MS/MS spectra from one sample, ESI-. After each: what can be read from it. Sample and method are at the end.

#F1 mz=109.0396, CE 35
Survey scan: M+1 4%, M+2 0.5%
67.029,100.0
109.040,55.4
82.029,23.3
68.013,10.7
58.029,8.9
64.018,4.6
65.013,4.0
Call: Precursor loses HCN to 82.029, C2H2O to 67.029. Formula: undetermined. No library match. Retention time: 0.0 min.

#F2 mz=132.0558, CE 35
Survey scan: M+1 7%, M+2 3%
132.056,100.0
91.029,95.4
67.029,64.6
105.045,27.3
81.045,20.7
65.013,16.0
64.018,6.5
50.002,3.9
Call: Ion formula probably C7H6N3-. The call may need more than this one scan. Retention time: 0.0 min.

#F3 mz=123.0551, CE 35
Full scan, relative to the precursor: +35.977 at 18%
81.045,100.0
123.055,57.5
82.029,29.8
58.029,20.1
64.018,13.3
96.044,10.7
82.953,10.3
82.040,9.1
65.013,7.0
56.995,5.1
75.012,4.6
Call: Precursor loses HCN to 96.044, C2H2O to 81.045. Formula: undetermined. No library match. Retention time: 0.1 min.

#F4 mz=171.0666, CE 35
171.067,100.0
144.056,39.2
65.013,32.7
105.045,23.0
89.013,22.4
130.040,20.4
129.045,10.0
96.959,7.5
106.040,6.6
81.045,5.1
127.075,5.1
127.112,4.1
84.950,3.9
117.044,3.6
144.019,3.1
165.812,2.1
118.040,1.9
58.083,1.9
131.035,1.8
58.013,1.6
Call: Ion formula probably C9H7N4-. The call may need more than this one scan. Retention time: 0.1 min.

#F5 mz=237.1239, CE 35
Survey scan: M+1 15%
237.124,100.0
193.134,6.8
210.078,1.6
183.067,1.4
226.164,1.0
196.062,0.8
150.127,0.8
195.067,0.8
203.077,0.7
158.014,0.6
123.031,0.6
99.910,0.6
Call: Composition C12H17N2O3-; not identified further. This scan alone may not settle the call. Retention time: 0.1 min.

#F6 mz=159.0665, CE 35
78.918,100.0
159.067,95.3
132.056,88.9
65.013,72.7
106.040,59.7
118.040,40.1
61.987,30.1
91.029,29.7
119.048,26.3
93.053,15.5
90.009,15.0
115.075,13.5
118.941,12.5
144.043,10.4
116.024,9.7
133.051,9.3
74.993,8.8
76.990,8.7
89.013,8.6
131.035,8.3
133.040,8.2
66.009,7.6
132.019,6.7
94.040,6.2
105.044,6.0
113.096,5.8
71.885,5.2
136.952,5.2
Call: Ion formula probably C8H7N4-. This scan alone may not settle the call. Retention time: 0.1 min.

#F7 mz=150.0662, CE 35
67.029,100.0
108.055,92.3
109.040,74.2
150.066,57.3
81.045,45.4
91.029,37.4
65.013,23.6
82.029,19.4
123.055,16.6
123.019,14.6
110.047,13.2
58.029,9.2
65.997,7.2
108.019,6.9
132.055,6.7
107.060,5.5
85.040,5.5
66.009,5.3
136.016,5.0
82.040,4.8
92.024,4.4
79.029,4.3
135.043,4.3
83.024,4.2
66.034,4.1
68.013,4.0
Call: Precursor loses HCN to 123.055, C2H2O to 108.055. Formula: undetermined. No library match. Retention time: 0.1 min.

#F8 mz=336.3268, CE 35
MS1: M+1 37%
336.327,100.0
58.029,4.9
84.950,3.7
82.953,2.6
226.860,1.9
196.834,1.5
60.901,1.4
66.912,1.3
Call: Ion formula probably C22H42NO-. This scan alone may not settle the call. Retention time: 0.1 min.

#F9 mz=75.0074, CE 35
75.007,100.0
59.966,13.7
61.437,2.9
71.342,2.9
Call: Reads as inorganic or metal-containing ion. This scan alone may not settle the call. Retention time: 0.1 min.

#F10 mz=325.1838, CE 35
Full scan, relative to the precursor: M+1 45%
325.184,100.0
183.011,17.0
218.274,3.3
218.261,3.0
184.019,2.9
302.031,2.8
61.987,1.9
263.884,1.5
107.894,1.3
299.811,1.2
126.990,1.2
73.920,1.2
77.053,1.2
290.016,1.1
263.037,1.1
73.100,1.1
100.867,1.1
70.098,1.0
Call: Composition C18H29O3S-; not identified further. This scan alone may not settle the call. Retention time: 0.2 min.

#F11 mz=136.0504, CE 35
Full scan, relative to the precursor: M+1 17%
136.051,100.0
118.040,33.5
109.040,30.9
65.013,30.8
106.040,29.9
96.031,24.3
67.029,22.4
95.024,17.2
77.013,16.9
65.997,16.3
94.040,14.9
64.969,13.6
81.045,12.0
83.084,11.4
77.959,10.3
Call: Ion formula probably C6H6N3O-. This scan alone may not settle the call. Retention time: 0.2 min.

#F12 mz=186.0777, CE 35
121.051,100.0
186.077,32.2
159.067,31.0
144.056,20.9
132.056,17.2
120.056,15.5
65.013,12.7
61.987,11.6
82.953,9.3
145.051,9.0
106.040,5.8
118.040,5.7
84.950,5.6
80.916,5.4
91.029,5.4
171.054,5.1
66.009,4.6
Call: Composition C9H8N5-; not identified further. This scan alone may not settle the call. Retention time: 0.2 min.

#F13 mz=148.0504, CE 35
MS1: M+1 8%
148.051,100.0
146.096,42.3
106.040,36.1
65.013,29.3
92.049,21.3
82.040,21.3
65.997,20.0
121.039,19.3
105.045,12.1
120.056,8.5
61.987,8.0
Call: Precursor loses HCN to 121.039, CO to 120.056, C2H2O to 106.040, HNCO to 105.045. Formula: undetermined. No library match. Retention time: 0.3 min.

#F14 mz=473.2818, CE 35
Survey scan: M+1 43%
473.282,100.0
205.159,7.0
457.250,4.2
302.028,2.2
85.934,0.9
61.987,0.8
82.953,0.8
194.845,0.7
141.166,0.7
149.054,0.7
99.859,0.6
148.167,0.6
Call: Ion formula probably C28H42O4P-. This scan alone may not settle the call. Retention time: 0.3 min.
Peak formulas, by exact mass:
141.166 = C10H21-
205.159 = C14H21O-
457.250 = C27H38O4P- (CH4 lost)
473.282 = C28H42O4P- (precursor)

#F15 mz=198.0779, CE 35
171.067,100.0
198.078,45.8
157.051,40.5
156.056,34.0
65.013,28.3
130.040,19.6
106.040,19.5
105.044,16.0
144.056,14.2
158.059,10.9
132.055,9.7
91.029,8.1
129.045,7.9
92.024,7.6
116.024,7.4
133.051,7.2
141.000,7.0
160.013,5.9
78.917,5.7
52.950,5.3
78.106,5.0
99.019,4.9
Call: Composition C10H8N5-; not identified further. This scan alone may not settle the call. Retention time: 0.3 min.

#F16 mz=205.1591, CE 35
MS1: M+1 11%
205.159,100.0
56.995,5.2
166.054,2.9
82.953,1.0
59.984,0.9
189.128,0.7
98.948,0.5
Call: Ion formula probably C14H21O-. This scan alone may not settle the call. Retention time: 0.4 min.

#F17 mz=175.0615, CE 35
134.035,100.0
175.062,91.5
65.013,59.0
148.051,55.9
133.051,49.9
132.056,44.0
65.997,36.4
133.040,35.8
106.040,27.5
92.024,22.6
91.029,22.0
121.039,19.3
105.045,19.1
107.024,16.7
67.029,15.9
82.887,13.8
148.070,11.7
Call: Ion formula probably C7H11O5-. This scan alone may not settle the call. Much of the strong signal is not assigned to this ion. Retention time: 0.4 min.

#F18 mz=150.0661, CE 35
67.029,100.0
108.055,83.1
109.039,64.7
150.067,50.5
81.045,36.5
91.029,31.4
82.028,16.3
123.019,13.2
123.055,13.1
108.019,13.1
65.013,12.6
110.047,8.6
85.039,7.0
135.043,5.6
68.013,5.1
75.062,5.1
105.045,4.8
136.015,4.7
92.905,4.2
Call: Precursor loses HCN to 123.055, C2H2O to 108.055, C3H6 to 108.019. Formula: undetermined. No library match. Retention time: 0.5 min.

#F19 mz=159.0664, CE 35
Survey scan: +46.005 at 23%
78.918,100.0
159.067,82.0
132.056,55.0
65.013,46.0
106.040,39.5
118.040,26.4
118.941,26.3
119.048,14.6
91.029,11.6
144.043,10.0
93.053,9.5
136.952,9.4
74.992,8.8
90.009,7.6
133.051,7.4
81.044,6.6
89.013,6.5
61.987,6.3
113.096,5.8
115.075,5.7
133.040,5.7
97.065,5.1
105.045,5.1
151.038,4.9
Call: Ion formula probably C8H7N4-. This scan alone may not settle the call. Retention time: 0.5 min.

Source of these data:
Instrument: Q Exactive
Preparation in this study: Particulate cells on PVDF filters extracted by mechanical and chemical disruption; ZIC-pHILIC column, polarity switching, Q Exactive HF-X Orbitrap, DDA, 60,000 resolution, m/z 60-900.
Method: HILIC negative mode DDA
Treatment: 13C7,15N-labelled homarine
Material: marine particulate matter on filter
Latitude and longitude as deposited: 48.15 N, 123.01 W
Time: 96 hours
Dose: 90 nM
Setting: Puget Sound seawater, 8 m depth, summer
Data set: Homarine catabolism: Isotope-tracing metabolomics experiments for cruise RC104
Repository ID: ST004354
